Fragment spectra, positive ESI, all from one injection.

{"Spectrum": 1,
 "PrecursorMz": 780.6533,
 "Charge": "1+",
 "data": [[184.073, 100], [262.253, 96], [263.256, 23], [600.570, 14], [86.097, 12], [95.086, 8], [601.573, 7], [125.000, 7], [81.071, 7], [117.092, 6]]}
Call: Low-mass fragments fit 95.086 C7H11+, 86.097 C5H12N+, 81.071 C6H9+. RT = 6.5 min

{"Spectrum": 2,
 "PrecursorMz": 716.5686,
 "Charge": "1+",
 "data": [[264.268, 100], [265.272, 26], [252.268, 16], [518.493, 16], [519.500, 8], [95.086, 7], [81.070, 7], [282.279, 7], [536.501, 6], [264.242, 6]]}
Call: Probably HexCer 34:1;O3, C40H77NO9, as [M+H]+. Confidence 0.71. RT = 6.7 min.
Peak formulas, by exact mass: 81.070 C6H9+; 95.086 C7H11+; 252.268 C17H34N+; 264.268 C18H34N+; 282.279 C18H36NO+; 518.493 C34H64NO2+; 536.501 C34H66NO3+

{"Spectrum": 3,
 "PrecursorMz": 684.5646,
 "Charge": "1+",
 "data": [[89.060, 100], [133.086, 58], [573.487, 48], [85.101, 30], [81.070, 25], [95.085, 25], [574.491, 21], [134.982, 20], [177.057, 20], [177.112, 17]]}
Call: Best ion formula, uncertain: C36H78NO10+. Confidence 0.50. RT = 6.2 min.
Candidates for C36H74O10 [M+NH4]+, with the chance of each: CCCCCCCCCCCCCCCCCCOCCOCCOCCOCCOCCOCCOCCOCCOCCO (0.15); other (0.85)
Peak formulas, by exact mass: 81.070 C6H9+; 85.101 C6H13+; 95.085 C7H11+

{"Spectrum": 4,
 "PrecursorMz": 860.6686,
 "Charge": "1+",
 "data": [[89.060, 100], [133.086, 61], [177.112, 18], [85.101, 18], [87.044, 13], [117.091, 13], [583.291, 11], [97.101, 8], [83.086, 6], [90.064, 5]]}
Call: Tentatively CCCCCCCCCCCCCCCCCCOCCOCCOCCOCCOCCOCCOCCOCCOCCOCCOCCOCCOCCO or a related isomer (C44H90O14, [M+NH4]+). Class: Organooxygen compounds. Confidence 0.58. RT = 6.2 min.
Candidates for C44H90O14 [M+NH4]+, with the chance of each: CCCCCCCCCCCCCCCCCCOCCOCCOCCOCCOCCOCCOCCOCCOCCOCCOCCOCCOCCO (0.58); other (0.42)
Peak formulas, by exact mass: 83.086 C6H11+; 85.101 C6H13+; 87.044 C4H7O2+; 89.060 C4H9O2+; 97.101 C7H13+; 117.091 C6H13O2+; 133.086 C6H13O3+; 177.112 C8H17O4+

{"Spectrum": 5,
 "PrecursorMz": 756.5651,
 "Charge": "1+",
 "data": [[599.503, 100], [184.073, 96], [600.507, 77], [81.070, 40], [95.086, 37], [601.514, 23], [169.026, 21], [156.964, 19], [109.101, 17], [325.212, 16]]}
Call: Low-mass fragments fit 109.101 C8H13+, 95.086 C7H11+, 81.070 C6H9+. RT = 6.5 min

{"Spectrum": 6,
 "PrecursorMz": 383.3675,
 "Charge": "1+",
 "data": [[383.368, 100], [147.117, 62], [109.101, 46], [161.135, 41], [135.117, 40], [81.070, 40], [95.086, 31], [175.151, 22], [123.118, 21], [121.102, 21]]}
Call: The ion is C28H47+. This scan alone may not settle the call. Confidence 0.98. RT = 6.1 min.
Peak formulas, by exact mass: 81.070 C6H9+; 95.086 C7H11+; 109.101 C8H13+; 135.117 C10H15+; 147.117 C11H15+; 383.368 C28H47+ precursor

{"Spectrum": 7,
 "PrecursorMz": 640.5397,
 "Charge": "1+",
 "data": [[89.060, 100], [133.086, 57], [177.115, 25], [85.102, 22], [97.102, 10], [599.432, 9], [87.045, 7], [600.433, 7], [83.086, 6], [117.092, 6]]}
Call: Best ion formula, uncertain: C34H74NO9+. This scan alone may not settle the call. Confidence 0.72. RT = 6.3 min.
Peak formulas, by exact mass: 83.086 C6H11+; 85.102 C6H13+; 87.045 C4H7O2+; 97.102 C7H13+; 117.092 C6H13O2+

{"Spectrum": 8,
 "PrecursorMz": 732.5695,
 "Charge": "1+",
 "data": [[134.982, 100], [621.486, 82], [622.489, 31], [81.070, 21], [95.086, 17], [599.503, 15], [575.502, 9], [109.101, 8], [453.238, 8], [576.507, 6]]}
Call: Low-mass fragments fit 109.101 C8H13+, 95.086 C7H11+, 81.070 C6H9+. RT = 6.6 min

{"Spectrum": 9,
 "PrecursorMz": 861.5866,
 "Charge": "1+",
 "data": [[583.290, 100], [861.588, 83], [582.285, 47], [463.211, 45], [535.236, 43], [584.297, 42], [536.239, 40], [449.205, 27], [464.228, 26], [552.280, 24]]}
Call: No annotation. RT = 6.4 min

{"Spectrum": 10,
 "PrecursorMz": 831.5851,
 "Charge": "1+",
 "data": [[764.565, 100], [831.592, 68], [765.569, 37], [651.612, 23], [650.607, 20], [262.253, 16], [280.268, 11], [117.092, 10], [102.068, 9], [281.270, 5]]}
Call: Best ion formula, uncertain: C49H84O8P+. This scan alone may not settle the call. RT = 6.9 min

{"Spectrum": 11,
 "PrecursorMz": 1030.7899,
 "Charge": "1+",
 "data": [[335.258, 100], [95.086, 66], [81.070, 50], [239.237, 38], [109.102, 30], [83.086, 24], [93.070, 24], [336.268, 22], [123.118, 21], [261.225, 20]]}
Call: Low-mass fragments fit 95.086 C7H11+, 93.070 C7H9+, 83.086 C6H11+, 81.070 C6H9+. RT = 6.3 min

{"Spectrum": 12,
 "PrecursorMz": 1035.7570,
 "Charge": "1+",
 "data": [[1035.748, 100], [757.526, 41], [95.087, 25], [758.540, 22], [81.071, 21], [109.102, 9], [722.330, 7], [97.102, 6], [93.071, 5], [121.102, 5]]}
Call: Low-mass fragments fit 121.102 C9H13+, 109.102 C8H13+, 97.102 C7H13+, 95.087 C7H11+, 93.071 C7H9+, 81.071 C6H9+. RT = 6.4 min

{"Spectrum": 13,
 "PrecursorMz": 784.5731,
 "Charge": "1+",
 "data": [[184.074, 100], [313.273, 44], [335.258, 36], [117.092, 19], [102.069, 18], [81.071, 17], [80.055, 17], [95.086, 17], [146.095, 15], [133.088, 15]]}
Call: Low-mass fragments fit 95.086 C7H11+, 81.071 C6H9+. RT = 6.6 min

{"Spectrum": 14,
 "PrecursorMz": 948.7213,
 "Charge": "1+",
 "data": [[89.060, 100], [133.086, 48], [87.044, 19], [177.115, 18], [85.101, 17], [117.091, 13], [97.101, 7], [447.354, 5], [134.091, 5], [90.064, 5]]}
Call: Ion C48H102NO16+, likely [M+NH4]+ of C48H98O16; structure open. Confidence 0.89. RT = 6.2 min.
Candidates for C48H98O16 [M+NH4]+, with the chance of each: CCCCCCCCCCCCCCCCCCOCCOCCOCCOCCOCCOCCOCCOCCOCCOCCOCCOCCOCCOCCOCCO (0.48); other (0.52)
Peak formulas, by exact mass: 85.101 C6H13+; 87.044 C4H7O2+; 89.060 C4H9O2+; 97.101 C7H13+; 117.091 C6H13O2+; 133.086 C6H13O3+; 177.115 C11H15NO+•

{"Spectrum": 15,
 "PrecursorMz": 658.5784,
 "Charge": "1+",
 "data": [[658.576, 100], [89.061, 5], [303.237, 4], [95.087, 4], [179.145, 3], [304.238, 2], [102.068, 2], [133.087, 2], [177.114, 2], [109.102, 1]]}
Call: Tentatively the lipid Cer 40:2;O3 (C40H77NO4, [M+Na]+). This ion alone may not settle the call. Confidence 0.55. RT = 6.4 min.
Peak formulas, by exact mass: 95.087 C7H11+; 109.102 C8H13+; 658.576 C40H77NNaO4+ precursor

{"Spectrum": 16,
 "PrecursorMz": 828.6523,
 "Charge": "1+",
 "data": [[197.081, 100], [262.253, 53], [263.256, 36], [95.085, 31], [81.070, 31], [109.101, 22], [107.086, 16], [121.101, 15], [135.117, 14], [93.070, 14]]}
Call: Best ion formula, uncertain: C54H86NO5+. Confidence 0.74. RT = 6.1 min.
Peak formulas, by exact mass: 81.070 C6H9+; 93.070 C7H9+; 95.085 C7H11+; 107.086 C8H11+; 109.101 C8H13+; 121.101 C9H13+; 135.117 C10H15+; 197.081 C10H13O4+; 262.253 C18H32N+

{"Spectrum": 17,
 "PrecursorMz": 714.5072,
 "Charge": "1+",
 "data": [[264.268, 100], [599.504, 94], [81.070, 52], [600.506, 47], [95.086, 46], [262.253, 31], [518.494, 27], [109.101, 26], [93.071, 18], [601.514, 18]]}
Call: Best ion formula, uncertain: C39H73NO8P+. Confidence 0.70. RT = 6.7 min.
Peak formulas, by exact mass: 81.070 C6H9+; 93.071 C7H9+; 95.086 C7H11+; 109.101 C8H13+; 262.253 C18H32N+; 264.268 C18H34N+; 518.494 C34H64NO2+

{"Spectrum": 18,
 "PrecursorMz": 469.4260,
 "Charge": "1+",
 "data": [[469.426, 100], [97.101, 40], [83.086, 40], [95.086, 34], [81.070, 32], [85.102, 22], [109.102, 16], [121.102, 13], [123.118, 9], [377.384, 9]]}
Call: Tentatively the lipid MG 26:1 (C29H56O4, [M+H]+). Confidence 0.51. RT = 6.1 min.
Peak formulas, by exact mass: 81.070 C6H9+; 83.086 C6H11+; 85.102 C6H13+; 95.086 C7H11+; 97.101 C7H13+; 109.102 C8H13+; 121.102 C9H13+; 123.118 C9H15+; 469.426 C29H57O4+ precursor

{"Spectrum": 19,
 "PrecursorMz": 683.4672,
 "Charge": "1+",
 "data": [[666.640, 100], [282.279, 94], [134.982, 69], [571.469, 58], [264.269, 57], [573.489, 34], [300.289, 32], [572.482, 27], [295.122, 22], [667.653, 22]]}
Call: Not annotated. RT = 6.6 min

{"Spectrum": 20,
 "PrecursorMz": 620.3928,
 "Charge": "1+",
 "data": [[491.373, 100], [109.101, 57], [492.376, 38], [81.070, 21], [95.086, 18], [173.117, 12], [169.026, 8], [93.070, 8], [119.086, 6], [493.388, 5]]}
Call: Best ion formula, uncertain: C31H59NO9P+. Confidence 0.66. RT = 6.1 min.
Candidates for C31H55O9P [M+NH4]+, with the chance of each: CCCCCC=CCC=CCCCCCCCC(=O)OCC(COP(=O)(O)OC)OC(=O)CCCCCCCC=O (in silico) (0.13); CCCCCC=CCC=CCCCCCCCC(=O)OC(COC(=O)CCCCCCCC=O)COP(=O)(O)OC (in silico) (0.03); other (0.84)
Peak formulas, by exact mass: 81.070 C6H9+; 93.070 C7H9+; 95.086 C7H11+; 109.101 C8H13+; 119.086 C9H11+; 169.026 C4H10O5P+; 173.117 C9H17O3+; 491.373 C30H51O5+; 493.388 C30H53O5+

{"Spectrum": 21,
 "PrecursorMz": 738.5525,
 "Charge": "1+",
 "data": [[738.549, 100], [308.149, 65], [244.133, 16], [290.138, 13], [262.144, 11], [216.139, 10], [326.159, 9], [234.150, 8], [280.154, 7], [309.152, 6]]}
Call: Tentatively the lipid HexCer 34:1;O3 (C40H77NO9, [M+Na]+). This ion alone may not settle the call. Confidence 0.61. RT = 6.7 min.
Peak formulas, by exact mass: 216.139 C14H18NO+; 234.150 C14H20NO2+; 244.133 C15H18NO2+; 262.144 C15H20NO3+; 738.549 C40H77NNaO9+ precursor

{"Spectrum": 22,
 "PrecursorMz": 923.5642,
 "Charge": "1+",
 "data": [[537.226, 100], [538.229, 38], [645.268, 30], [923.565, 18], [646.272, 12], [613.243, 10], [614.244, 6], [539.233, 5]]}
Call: Best ion formula, uncertain: C56H76N4NaO6+. This ion alone may not settle the call. Confidence 0.73. RT = 6.4 min.
Peak formulas, by exact mass: 613.243 C35H34N4NaO5+; 923.565 C56H76N4NaO6+ precursor

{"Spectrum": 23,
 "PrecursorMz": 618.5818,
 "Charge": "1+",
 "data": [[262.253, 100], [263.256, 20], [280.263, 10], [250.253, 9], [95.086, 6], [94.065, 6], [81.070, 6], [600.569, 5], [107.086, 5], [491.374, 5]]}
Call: Tentatively the lipid Cer 40:3;O2 (C40H75NO3, [M+H]+). Confidence 0.58. RT = 6.3 min.
Peak formulas, by exact mass: 81.070 C6H9+; 94.065 C6H8N+; 95.086 C7H11+; 107.086 C8H11+; 250.253 C17H32N+; 262.253 C18H32N+; 280.263 C18H34NO+; 600.569 C40H74NO2+ loss of H2O

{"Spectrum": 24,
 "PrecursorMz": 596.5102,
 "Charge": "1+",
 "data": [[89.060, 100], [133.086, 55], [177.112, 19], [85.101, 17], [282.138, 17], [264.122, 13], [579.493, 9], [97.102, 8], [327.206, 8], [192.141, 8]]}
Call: Tentatively CCCCCCCCCCCCCCCCCCOCCOCCOCCOCCOCCOCCOCCO or a related isomer (C32H66O8, [M+NH4]+). Confidence 0.63. RT = 6.3 min.
Candidates for C32H66O8 [M+NH4]+, with the chance of each: CCCCCCCCCCCCCCCCCCOCCOCCOCCOCCOCCOCCOCCO (0.63); other (0.37)
Peak formulas, by exact mass: 85.101 C6H13+; 97.102 C7H13+

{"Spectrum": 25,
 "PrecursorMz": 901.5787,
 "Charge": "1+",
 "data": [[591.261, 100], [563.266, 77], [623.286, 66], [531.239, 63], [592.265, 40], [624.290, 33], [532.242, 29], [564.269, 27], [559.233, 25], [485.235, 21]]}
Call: Ion C56H77N4O6+, likely [M+H]+ of C56H76N4O6; structure open. Confidence 0.73. RT = 6.6 min.
Candidates for C56H76N4O6 [M+H]+, with the chance of each: C=CC1=C(C)C2=NC1=CC1=NC(=CC3=C(C)C4=C(O)C(OC)(C(=O)OC)C(=C5NC(=C2)C(C)C5CCC(=O)OCC=C(C)CCCC(C)CCCC(C)CCCC(C)C)C4=N3)C(CC)=C1C (0.19); other (0.81)
Peak formulas, by exact mass: 531.239 C33H31N4O3+; 559.233 C34H31N4O4+; 563.266 C34H35N4O4+; 591.261 C35H35N4O5+; 623.286 C36H39N4O6+

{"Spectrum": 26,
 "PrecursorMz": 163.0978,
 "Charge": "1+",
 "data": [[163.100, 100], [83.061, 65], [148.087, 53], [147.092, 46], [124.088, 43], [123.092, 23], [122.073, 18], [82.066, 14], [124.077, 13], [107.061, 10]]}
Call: Low-mass fragments fit 83.061 C4H7N2+, 82.066 C5H8N+. RT = 6.5 min

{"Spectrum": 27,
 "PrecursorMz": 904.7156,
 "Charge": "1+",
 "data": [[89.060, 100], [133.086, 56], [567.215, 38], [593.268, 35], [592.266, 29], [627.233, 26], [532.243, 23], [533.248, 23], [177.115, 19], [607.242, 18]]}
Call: Low-mass fragments fit 89.060 C4H9O2+. RT = 6.2 min

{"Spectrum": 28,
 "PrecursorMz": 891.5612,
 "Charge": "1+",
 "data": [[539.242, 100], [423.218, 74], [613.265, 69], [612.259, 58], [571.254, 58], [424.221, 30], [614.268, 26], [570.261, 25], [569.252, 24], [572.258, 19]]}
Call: No confident match or formula. RT = 6.1 min

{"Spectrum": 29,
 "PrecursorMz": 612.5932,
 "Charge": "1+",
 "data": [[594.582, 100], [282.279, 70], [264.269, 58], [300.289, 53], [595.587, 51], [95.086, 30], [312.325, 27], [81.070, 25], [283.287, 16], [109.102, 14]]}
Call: Probably Cer 38:0;O3, C38H77NO4, as [M+H]+. Confidence 0.79. RT = 6.0 min.
Peak formulas, by exact mass: 81.070 C6H9+; 95.086 C7H11+; 264.269 C18H34N+; 282.279 C18H36NO+; 300.289 C18H38NO2+; 312.325 C20H42NO+; 594.582 C38H76NO3+ loss of H2O

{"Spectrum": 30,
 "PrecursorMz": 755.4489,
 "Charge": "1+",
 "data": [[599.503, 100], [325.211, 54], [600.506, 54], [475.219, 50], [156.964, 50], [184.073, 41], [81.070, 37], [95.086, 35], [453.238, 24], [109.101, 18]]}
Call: Low-mass fragments fit 109.101 C8H13+, 95.086 C7H11+, 81.070 C6H9+. RT = 6.9 min

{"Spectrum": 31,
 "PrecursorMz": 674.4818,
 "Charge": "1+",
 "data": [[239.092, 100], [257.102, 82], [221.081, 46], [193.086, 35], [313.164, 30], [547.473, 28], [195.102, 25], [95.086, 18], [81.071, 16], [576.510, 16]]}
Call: Low-mass fragments fit 95.086 C7H11+, 81.071 C6H9+. RT = 6.0 min

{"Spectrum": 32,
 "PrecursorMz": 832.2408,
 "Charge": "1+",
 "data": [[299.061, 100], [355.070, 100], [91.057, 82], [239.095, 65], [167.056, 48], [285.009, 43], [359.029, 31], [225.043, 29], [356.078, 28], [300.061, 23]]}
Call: Reads as siloxane background ion. Confidence 0.95. RT = 6.3 min

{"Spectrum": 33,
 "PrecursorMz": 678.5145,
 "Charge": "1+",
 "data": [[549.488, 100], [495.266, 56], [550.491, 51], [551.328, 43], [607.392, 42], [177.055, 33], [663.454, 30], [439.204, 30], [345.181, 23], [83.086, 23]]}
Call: Low-mass fragments fit 83.086 C6H11+. RT = 6.1 min

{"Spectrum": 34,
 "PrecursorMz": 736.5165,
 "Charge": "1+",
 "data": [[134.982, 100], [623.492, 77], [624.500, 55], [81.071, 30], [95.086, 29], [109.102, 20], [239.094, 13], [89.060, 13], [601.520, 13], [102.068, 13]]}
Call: Low-mass fragments fit 109.102 C8H13+, 95.086 C7H11+, 89.060 C4H9O2+, 81.071 C6H9+. RT = 6.5 min

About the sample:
Organism or sample type: Zea mays with Bacillus subtilis
Acquired on: Q-Exactive
Preparation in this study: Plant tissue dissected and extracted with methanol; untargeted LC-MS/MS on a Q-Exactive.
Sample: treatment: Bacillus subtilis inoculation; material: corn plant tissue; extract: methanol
Title: Corn-Bacillus Interaction V
